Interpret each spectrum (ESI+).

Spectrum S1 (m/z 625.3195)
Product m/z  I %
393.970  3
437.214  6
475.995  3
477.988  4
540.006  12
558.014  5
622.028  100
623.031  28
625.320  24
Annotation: Best ion formula, uncertain: C30H50NaO12+. A better scan would help confirm this. Some main peaks are unassigned, so the spectrum may be mixed. It comes off at 5.8 min.

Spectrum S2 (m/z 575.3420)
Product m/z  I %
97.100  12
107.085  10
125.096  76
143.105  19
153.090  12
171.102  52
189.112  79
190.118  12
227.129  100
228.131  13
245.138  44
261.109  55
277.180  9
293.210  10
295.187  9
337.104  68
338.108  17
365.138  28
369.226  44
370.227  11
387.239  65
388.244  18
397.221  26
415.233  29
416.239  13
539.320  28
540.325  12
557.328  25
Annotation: Best ion formula, uncertain: C29H51O11+. It comes off at 5.7 min.
Fragment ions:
m/z 97.100 C7H13+
m/z 107.085 C8H11+
m/z 125.096 C8H13O+
m/z 143.105 C8H15O2+
m/z 153.090 C9H13O2+
m/z 171.102 C9H15O3+
m/z 189.112 C9H17O4+
m/z 227.129 C12H19O4+
m/z 245.138 C12H21O5+
m/z 277.180 C17H25O3+
m/z 293.210 C18H29O3+
m/z 369.226 C20H33O6+
m/z 387.239 C20H35O7+
m/z 397.221 C21H33O7+
m/z 415.233 C21H35O8+
m/z 539.320 C29H47O9+
m/z 557.328 C29H49O10+

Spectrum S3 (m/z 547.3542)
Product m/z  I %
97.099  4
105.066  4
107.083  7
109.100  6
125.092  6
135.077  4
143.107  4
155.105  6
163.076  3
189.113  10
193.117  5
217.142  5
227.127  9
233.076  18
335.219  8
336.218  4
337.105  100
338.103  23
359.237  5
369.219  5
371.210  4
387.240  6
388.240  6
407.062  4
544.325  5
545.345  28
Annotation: Best ion formula, uncertain: C28H51O10+. A better scan would help confirm this. Some main peaks are unassigned, so the spectrum may be mixed. It comes off at 5.6 min.

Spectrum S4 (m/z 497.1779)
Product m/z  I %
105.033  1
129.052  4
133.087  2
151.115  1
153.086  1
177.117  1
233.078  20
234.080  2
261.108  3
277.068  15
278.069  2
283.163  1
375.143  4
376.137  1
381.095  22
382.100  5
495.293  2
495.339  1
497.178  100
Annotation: Likely formula C25H30O9 ([M+Na]+, ion C25H30NaO9+). Class: Benzene and substituted derivatives. It comes off at 5.7 min.
Fragment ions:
m/z 129.052 C4H10NaO3+
m/z 133.087 C6H13O3+
m/z 233.078 C11H14NaO4+
m/z 261.108 C13H18NaO4+
m/z 277.068 C12H14NaO6+
m/z 381.095 C19H18NaO7+
m/z 497.178 precursor

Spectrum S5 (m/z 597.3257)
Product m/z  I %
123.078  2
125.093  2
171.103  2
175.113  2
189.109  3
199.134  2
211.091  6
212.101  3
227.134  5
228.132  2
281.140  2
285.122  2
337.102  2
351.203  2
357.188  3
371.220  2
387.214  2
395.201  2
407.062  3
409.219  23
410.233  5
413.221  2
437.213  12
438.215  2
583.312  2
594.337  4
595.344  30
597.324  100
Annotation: Composition C29H50NaO11+; not identified further. It comes off at 5.7 min.

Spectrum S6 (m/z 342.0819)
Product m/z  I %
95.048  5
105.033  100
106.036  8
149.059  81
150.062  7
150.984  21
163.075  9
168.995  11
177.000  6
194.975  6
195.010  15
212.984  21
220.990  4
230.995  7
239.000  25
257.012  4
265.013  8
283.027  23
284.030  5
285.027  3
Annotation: Reads as calcium adduct ion (CaC17H19N2OCl+). It comes off at 6.0 min.

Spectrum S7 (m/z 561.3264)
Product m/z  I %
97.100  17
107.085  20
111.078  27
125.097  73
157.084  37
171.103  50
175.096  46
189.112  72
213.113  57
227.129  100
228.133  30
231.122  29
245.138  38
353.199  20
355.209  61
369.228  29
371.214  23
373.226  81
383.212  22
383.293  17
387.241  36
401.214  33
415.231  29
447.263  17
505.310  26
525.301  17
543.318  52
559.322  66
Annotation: Best ion formula, uncertain: C28H49O11+. It comes off at 5.5 min.
Fragment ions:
m/z 97.100 C7H13+
m/z 107.085 C8H11+
m/z 125.097 C8H13O+
m/z 171.103 C9H15O3+
m/z 175.096 C8H15O4+
m/z 189.112 C9H17O4+
m/z 213.113 C11H17O4+
m/z 227.129 C12H19O4+
m/z 231.122 C11H19O5+
m/z 245.138 C12H21O5+
m/z 353.199 C19H29O6+
m/z 355.209 C19H31O6+
m/z 369.228 C20H33O6+
m/z 373.226 C19H33O7+
m/z 383.212 C20H31O7+
m/z 383.293 C26H39O2+
m/z 387.241 C20H35O7+
m/z 401.214 C20H33O8+
m/z 415.231 C21H35O8+
m/z 447.263 C22H39O9+
m/z 525.301 C28H45O9+
m/z 543.318 C28H47O10+

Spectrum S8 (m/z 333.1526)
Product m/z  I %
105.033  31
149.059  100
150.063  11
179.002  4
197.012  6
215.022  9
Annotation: Tentatively Diethylene glycol dibenzoate, O=C(OCCOCCOC(=O)c1ccccc1)c1ccccc1 (C18H18O5, [M+NH4]+). The selected precursor is its M+1 isotope peak. It comes off at 6.0 min.

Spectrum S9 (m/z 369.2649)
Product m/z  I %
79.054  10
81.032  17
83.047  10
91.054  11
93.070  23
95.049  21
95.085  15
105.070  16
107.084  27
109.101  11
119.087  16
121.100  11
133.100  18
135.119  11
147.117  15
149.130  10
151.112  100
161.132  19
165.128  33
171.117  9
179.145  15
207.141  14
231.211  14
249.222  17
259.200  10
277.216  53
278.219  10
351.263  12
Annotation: Probably MG 18:3;O, C21H36O5, as [M+H]+. It comes off at 6.4 min.
Fragment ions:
m/z 79.054 C6H7+
m/z 81.032 C5H5O+
m/z 91.054 C7H7+
m/z 93.070 C7H9+
m/z 95.049 C6H7O+
m/z 95.085 C7H11+
m/z 105.070 C8H9+
m/z 109.101 C8H13+
m/z 119.087 C9H11+
m/z 121.100 C9H13+
m/z 133.100 C10H13+
m/z 147.117 C11H15+
m/z 151.112 C10H15O+
m/z 161.132 C12H17+
m/z 165.128 C11H17O+
m/z 171.117 C13H15+
m/z 179.145 C12H19O+
m/z 207.141 C13H19O2+
m/z 231.211 C17H27+
m/z 249.222 C17H29O+
m/z 277.216 C18H29O2+

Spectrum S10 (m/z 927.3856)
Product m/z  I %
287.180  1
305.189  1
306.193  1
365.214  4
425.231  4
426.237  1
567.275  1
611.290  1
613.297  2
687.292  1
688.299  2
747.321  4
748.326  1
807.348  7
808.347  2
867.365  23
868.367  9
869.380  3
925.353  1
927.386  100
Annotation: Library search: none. No formula scored well. Mass differences fit C2H4O2 to 867.365, C6H12O6 to 747.321. It comes off at 5.9 min.

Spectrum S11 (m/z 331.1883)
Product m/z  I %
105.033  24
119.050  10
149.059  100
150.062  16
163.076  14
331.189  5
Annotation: Tentatively 2-(2-heptoxyethoxy)ethyl benzoate, CCCCCCCOCCOCCOC(=O)c1ccccc1 (C18H28O4, [M+Na]+). It comes off at 6.4 min.
Fragment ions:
m/z 119.050 C8H7O+
m/z 163.076 C10H11O2+
m/z 331.189 precursor
Candidates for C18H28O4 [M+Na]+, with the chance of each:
2-(2-heptoxyethoxy)ethyl benzoate, CCCCCCCOCCOCCOC(=O)c1ccccc1 0.58
not listed 0.42

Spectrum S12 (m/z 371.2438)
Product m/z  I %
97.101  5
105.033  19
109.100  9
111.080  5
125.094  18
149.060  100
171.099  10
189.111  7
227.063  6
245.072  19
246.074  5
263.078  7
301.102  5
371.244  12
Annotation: Best ion formula, uncertain: C20H35O6+. Another ion of the same compound would help confirm this. It comes off at 6.1 min.
Fragment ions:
m/z 97.101 C7H13+
m/z 105.033 C7H5O+
m/z 109.100 C8H13+
m/z 111.080 C7H11O+
m/z 149.060 C9H9O2+
m/z 189.111 C9H17O4+
m/z 371.244 precursor

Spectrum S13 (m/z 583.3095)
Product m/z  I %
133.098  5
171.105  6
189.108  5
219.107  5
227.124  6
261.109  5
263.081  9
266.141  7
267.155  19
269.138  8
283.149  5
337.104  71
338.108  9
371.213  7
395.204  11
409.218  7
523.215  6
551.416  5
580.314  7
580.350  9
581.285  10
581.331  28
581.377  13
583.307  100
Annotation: Best ion formula, uncertain: C28H48NaO11+. A better scan would help confirm this. It comes off at 5.5 min.

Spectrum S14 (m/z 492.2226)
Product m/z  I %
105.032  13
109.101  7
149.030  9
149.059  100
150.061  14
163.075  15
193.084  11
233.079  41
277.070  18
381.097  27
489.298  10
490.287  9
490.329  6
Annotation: Likely formula C25H30O9 ([M+NH4]+, ion C25H34NO9+). Class: Benzene and substituted derivatives. Another ion of the same compound would help confirm this. It comes off at 5.7 min.
Fragment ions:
m/z 105.032 C7H5O+
m/z 109.101 C8H13+
m/z 149.059 C9H9O2+
m/z 163.075 C10H11O2+
m/z 233.079 C13H13O4+
m/z 277.070 C14H13O6+

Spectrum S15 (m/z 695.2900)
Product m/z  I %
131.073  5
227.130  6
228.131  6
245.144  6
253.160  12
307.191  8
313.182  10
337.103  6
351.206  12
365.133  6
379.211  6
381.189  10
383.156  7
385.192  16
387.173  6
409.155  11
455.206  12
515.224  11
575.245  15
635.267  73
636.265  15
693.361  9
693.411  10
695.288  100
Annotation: Likely formula C32H48O15 ([M+Na]+, ion C32H48NaO15+). A better scan would help confirm this. It comes off at 5.5 min.
Fragment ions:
m/z 227.130 C12H19O4+
m/z 253.160 C18H21O+
m/z 313.182 C20H25O3+
m/z 409.155 C13H29O14+
m/z 515.224 C26H36NaO9+
m/z 635.267 C30H44NaO13+
m/z 695.288 precursor

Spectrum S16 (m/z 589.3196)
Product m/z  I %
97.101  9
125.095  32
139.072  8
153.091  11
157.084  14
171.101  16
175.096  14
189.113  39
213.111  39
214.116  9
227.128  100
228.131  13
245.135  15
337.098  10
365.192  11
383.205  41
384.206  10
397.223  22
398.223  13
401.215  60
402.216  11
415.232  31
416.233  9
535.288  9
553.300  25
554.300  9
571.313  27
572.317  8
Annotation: Best ion formula, uncertain: C29H49O12+. It comes off at 5.6 min.
Fragment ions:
m/z 97.101 C7H13+
m/z 125.095 C8H13O+
m/z 153.091 C9H13O2+
m/z 171.101 C9H15O3+
m/z 175.096 C8H15O4+
m/z 189.113 C9H17O4+
m/z 213.111 C11H17O4+
m/z 227.128 C12H19O4+
m/z 245.135 C19H17+
m/z 365.192 C20H29O6+
m/z 383.205 C20H31O7+
m/z 397.223 C21H33O7+
m/z 401.215 C20H33O8+
m/z 415.232 C21H35O8+
m/z 535.288 C29H43O9+
m/z 553.300 C29H45O10+
m/z 571.313 C29H47O11+

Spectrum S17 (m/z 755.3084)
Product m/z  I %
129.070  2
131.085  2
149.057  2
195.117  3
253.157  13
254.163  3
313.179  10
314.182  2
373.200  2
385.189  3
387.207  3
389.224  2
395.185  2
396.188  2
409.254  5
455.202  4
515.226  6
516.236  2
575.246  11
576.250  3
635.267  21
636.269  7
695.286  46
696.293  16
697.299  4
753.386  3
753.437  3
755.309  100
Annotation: Best ion formula, uncertain: C34H52NaO17+. It comes off at 5.5 min.
Fragment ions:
m/z 129.070 C10H9+
m/z 149.057 C7H10NaO2+
m/z 195.117 C15H15+
m/z 455.202 C24H32NaO7+
m/z 575.246 C28H40NaO11+
m/z 695.286 C32H48NaO15+
m/z 755.309 precursor

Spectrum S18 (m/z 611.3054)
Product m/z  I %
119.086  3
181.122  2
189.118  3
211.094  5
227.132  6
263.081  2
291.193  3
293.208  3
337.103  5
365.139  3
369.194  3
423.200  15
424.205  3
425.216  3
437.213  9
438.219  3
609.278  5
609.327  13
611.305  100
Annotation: Best ion formula, uncertain: C29H48NaO12+. It comes off at 5.6 min.
Fragment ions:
m/z 119.086 C9H11+
m/z 211.094 C9H16NaO4+
m/z 293.208 C16H30NaO3+
m/z 365.139 C13H26NaO10+
m/z 369.194 C19H29O7+
m/z 611.305 precursor

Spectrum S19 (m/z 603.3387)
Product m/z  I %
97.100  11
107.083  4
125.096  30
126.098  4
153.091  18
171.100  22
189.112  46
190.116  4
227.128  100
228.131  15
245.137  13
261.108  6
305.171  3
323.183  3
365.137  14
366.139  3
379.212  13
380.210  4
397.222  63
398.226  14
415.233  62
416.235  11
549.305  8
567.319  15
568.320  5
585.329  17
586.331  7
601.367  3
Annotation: Best ion formula, uncertain: C30H51O12+. It comes off at 5.8 min.
Fragment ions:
m/z 97.100 C7H13+
m/z 125.096 C8H13O+
m/z 153.091 C9H13O2+
m/z 171.100 C9H15O3+
m/z 189.112 C9H17O4+
m/z 227.128 C12H19O4+
m/z 245.137 C12H21O5+
m/z 379.212 C21H31O6+
m/z 397.222 C21H33O7+
m/z 415.233 C21H35O8+
m/z 549.305 C30H45O9+
m/z 567.319 C30H47O10+
m/z 585.329 C30H49O11+

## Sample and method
Sample origin: Homo sapiens
Instrument: maXis
Preparation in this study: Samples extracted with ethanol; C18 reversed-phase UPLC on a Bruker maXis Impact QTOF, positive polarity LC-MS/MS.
Material: skin swab
Method: C18 RP-UPLC maXis Impact positive mode
Clinical group: healthy late preterm infant
MassIVE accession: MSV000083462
